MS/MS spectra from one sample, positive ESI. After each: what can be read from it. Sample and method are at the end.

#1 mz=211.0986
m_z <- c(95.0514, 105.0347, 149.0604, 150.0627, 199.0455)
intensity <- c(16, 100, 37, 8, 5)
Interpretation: [M+H]+ of C11H14O4; a weak lead is 2-(2-Hydroxyethoxy)ethyl benzoate, O=C(OCCOCCO)c1ccccc1 or something close to it. Class: Benzene and substituted derivatives. RT 5.6 min.
Peaks: 105.0347 C7H5O+; 149.0604 C9H9O2+ (loss of C2H6O2)
Ranked candidates for C11H14O4 [M+H]+: 2-(2-Hydroxyethoxy)ethyl benzoate, O=C(OCCOCCO)c1ccccc1, p=0.41; none of these, p=0.59

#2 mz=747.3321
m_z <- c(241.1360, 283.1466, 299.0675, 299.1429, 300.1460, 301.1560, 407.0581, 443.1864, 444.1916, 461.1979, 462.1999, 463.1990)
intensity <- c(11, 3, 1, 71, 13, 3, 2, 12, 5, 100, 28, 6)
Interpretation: [M+H]+ of C39H46N4O11; a weak lead is C=CC1=C(C)C(=Cc2[nH]c(Cc3[nH]c(C=C4NC(=O)C(C)=C4C=C)c(C)c3CCC(=O)OCC3OC(O)C(O)C(O)C3O)c(CCC(=O)O)c2C)NC1=O or something close to it. RT 5.6 min.
Peaks: 443.1864 C28H27O5+
Ranked candidates for C39H46N4O11 [M+H]+: C=CC1=C(C)C(=Cc2[nH]c(Cc3[nH]c(C=C4NC(=O)C(C)=C4C=C)c(C)c3CCC(=O)OCC3OC(O)C(O)C(O)C3O)c(CCC(=O)O)c2C)NC1=O, p=0.08; C=CC1=C(C)C(=Cc2[nH]c(Cc3[nH]c(C=C4NC(=O)C(C)=C4C=C)c(C)c3CCC(=O)O)c(CCC(=O)OC3OC(CO)C(O)C(O)C3O)c2C)NC1=O, p=0.08; C=CC1=C(C)C(=Cc2[nH]c(Cc3[nH]c(C=C4NC(=O)C(C)=C4C=C)c(C)c3CCC(=O)O)c(CCC(=O)OC3C(O)OC(CO)C(O)C3O)c2C)NC1=O (in silico), p=0.03; none of these, p=0.81

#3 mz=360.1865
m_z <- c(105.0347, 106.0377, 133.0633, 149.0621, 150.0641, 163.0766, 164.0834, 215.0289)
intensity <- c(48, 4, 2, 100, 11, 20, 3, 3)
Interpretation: Best ion formula, uncertain: C13H30NO10+. The call may need more than this one scan. Much of the strong signal is not assigned to this ion. RT 6.0 min.

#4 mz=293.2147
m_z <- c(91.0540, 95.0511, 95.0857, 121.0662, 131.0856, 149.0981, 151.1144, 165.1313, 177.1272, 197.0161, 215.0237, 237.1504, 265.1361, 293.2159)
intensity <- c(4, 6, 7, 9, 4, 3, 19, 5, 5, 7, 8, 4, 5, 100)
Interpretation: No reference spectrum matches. No confident formula. Losses from the precursor: C4H8 to 237.1504. By mass alone: 121.0662 C8H9O+, 91.0540 C7H7+. RT 6.3 min.

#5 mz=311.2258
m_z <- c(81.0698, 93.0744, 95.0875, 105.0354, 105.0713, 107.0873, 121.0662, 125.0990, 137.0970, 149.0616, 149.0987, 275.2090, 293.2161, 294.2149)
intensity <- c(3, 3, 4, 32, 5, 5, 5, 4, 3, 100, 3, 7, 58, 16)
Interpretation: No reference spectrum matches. No confident formula. Losses from the precursor: H2O to 293.2161. By mass alone: 121.0662 C8H9O+. RT 6.3 min.

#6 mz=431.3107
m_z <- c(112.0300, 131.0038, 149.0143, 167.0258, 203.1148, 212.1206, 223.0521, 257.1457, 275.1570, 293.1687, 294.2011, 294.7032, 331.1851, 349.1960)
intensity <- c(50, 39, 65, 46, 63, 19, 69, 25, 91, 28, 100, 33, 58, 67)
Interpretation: Best ion formula, uncertain: C22H43N2O6+. This scan alone may not settle the call. Much of the strong signal is not assigned to this ion. RT 6.4 min.

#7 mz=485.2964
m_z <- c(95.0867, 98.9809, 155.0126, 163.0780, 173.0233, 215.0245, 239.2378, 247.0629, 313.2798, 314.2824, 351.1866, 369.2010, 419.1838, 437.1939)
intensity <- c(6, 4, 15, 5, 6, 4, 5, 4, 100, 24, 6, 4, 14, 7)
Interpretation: Best ion formula, uncertain: C24H47NaO6P+. This ion alone may not settle the call. Much of the strong signal is not assigned to this ion. RT 6.7 min.

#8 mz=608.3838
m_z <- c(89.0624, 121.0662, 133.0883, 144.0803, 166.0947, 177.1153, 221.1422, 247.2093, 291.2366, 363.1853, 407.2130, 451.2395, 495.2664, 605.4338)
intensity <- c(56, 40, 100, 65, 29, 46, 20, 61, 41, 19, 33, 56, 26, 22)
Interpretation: Best ion formula, uncertain: C26H58NO14+. This scan alone may not settle the call. RT 6.9 min.

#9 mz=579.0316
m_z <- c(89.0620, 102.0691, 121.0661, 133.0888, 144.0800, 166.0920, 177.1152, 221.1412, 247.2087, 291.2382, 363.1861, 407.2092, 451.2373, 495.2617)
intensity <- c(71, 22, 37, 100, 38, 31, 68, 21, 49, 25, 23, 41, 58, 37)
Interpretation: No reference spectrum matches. No confident formula. By mass alone: 121.0661 C8H9O+. RT 6.9 min.

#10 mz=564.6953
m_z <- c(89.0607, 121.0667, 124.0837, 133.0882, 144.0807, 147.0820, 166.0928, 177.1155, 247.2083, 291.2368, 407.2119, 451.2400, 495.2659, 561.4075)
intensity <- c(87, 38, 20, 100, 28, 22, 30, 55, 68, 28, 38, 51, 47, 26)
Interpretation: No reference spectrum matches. No confident formula. By mass alone: 144.0807 C10H10N+, 89.0607 C4H9O2+. RT 6.9 min.

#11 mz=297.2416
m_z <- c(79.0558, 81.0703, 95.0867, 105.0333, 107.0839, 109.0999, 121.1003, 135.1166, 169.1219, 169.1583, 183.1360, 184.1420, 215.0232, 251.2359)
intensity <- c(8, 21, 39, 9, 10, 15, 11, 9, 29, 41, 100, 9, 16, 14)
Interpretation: C18H33O3+; most likely C18H32O3 as [M+H]+. No structure assigned. RT 7.1 min.
Peaks: 81.0703 C6H9+; 95.0867 C7H11+; 105.0333 C7H5O+; 121.1003 C9H13+; 135.1166 C10H15+; 169.1219 C10H17O2+; 169.1583 C11H21O+; 251.2359 C17H31O+ (loss of CH2O2)

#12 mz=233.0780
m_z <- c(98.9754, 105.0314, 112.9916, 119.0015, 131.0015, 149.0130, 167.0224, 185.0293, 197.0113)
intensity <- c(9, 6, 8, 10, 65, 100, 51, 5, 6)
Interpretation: Best ion formula, uncertain: C11H14NaO4+. This ion alone may not settle the call. Much of the strong signal is not assigned to this ion. RT 7.1 min.

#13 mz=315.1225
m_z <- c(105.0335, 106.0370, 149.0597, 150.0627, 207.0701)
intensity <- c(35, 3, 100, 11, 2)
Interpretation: Likely Diethylene glycol dibenzoate, O=C(OCCOCCOC(=O)c1ccccc1)c1ccccc1 or a close isomer (C18H18O5, [M+H]+). RT 7.1 min.
Peaks: 105.0335 C7H5O+; 149.0597 C9H9O2+
Ranked candidates for C18H18O5 [M+H]+: Diethylene glycol dibenzoate, O=C(OCCOCCOC(=O)c1ccccc1)c1ccccc1, p=0.42; none of these, p=0.58

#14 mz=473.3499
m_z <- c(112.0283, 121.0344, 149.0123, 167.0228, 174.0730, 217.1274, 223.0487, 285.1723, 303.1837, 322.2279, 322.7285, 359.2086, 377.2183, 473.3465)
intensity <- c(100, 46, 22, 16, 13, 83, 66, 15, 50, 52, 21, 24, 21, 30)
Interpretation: Best ion formula, uncertain: C26H49O7+. This scan alone may not settle the call. Much of the strong signal is not assigned to this ion. RT 7.1 min.

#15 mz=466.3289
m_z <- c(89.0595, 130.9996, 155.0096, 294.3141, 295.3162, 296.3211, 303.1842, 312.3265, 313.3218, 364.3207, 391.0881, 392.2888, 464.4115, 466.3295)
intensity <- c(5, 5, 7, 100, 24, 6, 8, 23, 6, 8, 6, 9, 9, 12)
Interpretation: Likely the lipid LPE O-18:1 (C23H48NO6P, [M+H]+). This scan alone may not settle the call. RT 7.3 min.
Peaks: 155.0096 C3H8O5P+; 294.3141 C20H40N+; 312.3265 C20H42NO+; 364.3207 C23H42NO2+; 466.3295 C23H49NO6P+ (precursor)

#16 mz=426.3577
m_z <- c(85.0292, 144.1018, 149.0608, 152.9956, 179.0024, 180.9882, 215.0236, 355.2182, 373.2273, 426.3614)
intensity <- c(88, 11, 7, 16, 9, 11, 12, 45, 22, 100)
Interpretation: Composition C25H48NO4+; not identified further. RT 7.4 min.

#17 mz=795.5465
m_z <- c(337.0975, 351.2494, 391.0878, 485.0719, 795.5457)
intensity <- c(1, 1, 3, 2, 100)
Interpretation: Best ion formula, uncertain: C39H80NaO14+. This ion alone may not settle the call. RT 7.4 min.

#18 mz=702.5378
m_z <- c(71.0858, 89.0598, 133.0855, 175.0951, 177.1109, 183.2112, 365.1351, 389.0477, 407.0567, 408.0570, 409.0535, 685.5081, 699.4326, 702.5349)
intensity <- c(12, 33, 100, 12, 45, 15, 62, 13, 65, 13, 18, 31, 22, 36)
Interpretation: Best ion formula, uncertain: C35H76NO12+. RT 7.5 min.
Peaks: 71.0858 C5H11+; 89.0598 C4H9O2+; 133.0855 C6H13O3+; 177.1109 C8H17O4+; 183.2112 C13H27+; 685.5081 C35H73O12+ (loss of NH3); 702.5349 C35H76NO12+ (precursor)
Ranked candidates for C35H72O12 [M+NH4]+: CCCCCCCCCCCCCOCCOCCOCCOCCOCCOCCOCCOCCOCCOCCOCCO, p=0.34; CC(C)CCCCCCCCCCOCCOCCOCCOCCOCCOCCOCCOCCOCCOCCOCCO, p=0.04; none of these, p=0.62

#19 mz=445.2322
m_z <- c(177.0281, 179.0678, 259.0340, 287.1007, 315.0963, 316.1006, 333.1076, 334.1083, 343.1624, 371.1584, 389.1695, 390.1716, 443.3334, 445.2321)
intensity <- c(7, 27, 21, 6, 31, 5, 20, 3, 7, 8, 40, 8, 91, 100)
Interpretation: Best ion formula, uncertain: C20H39NaO7P+. RT 7.5 min.
Peaks: 177.0281 C4H11NaO4P+; 179.0678 C8H12NaO3+; 259.0340 C8H13NaO6P+; 287.1007 C11H21NaO5P+; 315.0963 C12H21NaO6P+; 333.1076 C12H23NaO7P+; 343.1624 C15H29NaO5P+; 371.1584 C16H29NaO6P+ (loss of C4H10O); 389.1695 C16H31NaO7P+ (loss of C4H8); 445.2321 C20H39NaO7P+ (precursor)

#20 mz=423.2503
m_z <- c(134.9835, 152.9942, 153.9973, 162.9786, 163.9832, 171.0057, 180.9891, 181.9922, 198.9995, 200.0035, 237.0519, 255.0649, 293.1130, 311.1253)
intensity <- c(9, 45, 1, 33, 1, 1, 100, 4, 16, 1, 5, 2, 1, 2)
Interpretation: Tentatively dibutyl 2-dibutoxyphosphorylbutanedioate, CCCCOC(=O)CC(C(=O)OCCCC)P(=O)(OCCCC)OCCCC (C20H39O7P, [M+H]+). Class: Organic phosphonic acids and derivatives. RT 7.5 min.
Peaks: 134.9835 C3H4O4P+; 152.9942 C3H6O5P+; 162.9786 C4H4O5P+; 180.9891 C4H6O6P+; 198.9995 C4H8O7P+; 237.0519 C8H14O6P+
Ranked candidates for C20H39O7P [M+H]+: dibutyl 2-dibutoxyphosphorylbutanedioate, CCCCOC(=O)CC(C(=O)OCCCC)P(=O)(OCCCC)OCCCC, p=0.64; none of these, p=0.36

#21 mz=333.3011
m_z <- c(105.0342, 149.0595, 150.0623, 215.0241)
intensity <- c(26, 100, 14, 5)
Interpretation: C19H41O4+; most likely C19H40O4 as [M+H]+. No structure assigned. RT 7.5 min.

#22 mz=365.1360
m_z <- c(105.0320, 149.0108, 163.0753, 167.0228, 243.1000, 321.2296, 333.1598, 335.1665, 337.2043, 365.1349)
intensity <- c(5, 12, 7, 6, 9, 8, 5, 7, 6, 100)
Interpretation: Best ion formula, uncertain: C20H22NaO5+. This scan alone may not settle the call. RT 7.6 min.

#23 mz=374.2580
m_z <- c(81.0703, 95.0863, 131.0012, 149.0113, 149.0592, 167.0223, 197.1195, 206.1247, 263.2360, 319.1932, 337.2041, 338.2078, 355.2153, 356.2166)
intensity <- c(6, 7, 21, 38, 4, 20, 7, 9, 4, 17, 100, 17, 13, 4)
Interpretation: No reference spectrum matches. No confident formula. By mass alone: 95.0863 C7H11+, 81.0703 C6H9+. RT 7.6 min.

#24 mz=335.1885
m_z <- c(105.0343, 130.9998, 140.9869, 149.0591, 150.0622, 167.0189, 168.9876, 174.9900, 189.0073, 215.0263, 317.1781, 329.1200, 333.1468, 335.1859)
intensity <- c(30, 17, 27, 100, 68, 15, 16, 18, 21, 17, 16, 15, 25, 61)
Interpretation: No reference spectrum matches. No confident formula. Losses from the precursor: H2O to 317.1781. RT 7.7 min.

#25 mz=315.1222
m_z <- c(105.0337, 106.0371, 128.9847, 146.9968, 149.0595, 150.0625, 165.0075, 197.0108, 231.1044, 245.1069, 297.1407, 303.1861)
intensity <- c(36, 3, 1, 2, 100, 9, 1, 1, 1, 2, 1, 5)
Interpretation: Likely Diethylene glycol dibenzoate, O=C(OCCOCCOC(=O)c1ccccc1)c1ccccc1 or a close isomer (C18H18O5, [M+H]+). RT 7.7 min.
Peaks: 105.0337 C7H5O+; 149.0595 C9H9O2+
Ranked candidates for C18H18O5 [M+H]+: Diethylene glycol dibenzoate, O=C(OCCOCCOC(=O)c1ccccc1)c1ccccc1, p=0.42; none of these, p=0.58

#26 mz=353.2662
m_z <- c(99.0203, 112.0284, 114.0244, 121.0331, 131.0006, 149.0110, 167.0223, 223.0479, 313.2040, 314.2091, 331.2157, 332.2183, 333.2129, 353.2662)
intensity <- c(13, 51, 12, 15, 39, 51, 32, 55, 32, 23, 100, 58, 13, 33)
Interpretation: Best ion formula, uncertain: C19H38NaO4+. This ion alone may not settle the call. Much of the strong signal is not assigned to this ion. RT 7.8 min.

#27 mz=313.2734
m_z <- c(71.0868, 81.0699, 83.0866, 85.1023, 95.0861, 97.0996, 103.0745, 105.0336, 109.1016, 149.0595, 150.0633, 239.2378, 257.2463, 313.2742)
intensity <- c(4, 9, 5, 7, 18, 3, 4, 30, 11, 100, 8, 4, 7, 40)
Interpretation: Composition C19H37O3+; not identified further. This scan alone may not settle the call. RT 7.9 min.

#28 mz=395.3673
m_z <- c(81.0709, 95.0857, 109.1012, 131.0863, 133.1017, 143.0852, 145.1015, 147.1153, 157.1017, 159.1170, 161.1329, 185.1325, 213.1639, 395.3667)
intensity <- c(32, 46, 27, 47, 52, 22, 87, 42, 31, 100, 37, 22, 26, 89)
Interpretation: Best ion formula, uncertain: C29H47+. Class: Steroids and steroid derivatives. RT 7.9 min.
Peaks: 81.0709 C6H9+; 95.0857 C7H11+; 109.1012 C8H13+; 131.0863 C10H11+; 133.1017 C10H13+; 143.0852 C11H11+; 145.1015 C11H13+; 157.1017 C12H13+; 159.1170 C12H15+; 161.1329 C12H17+; 185.1325 C14H17+; 213.1639 C16H21+; 395.3667 C29H47+ (precursor)
Ranked candidates: Ikshusterol, CCC(CCC(C)C1CCC2C3C(O)C=C4CC(O)CCC4(C)C3CCC12C)C(C)C as [M+H-2H2O]+, p=0.19; Stigmast-4-ene-3,6-diol, CCC(CCC(C)C1CCC2C3CC(O)C4=CC(O)CCC4(C)C3CCC12C)C(C)C as [M+H-2H2O]+, p=0.04; CCC(CCC(C)C1CCC2C3C=CC4=CC=CCC4(C)C3CCC12C)C(C)C as [M+H]+, p=0.04; none of these, p=0.73

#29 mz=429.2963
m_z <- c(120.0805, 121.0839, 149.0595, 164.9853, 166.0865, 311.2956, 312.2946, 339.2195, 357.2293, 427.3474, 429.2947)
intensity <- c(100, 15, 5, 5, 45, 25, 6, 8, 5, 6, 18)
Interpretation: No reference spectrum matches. Formula candidates: C22H41N2O6+ (73% of fragment height). RT 8.1 min.

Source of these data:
Organism: Homo sapiens
Mass spectrometer: maXis
Study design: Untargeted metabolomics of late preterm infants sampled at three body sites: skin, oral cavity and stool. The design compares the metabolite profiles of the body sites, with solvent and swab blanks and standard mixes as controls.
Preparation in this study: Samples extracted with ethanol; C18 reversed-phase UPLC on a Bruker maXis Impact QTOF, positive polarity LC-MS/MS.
Clinical group: healthy late preterm infant
Method: C18 RP-UPLC maXis Impact positive mode
Material: feces
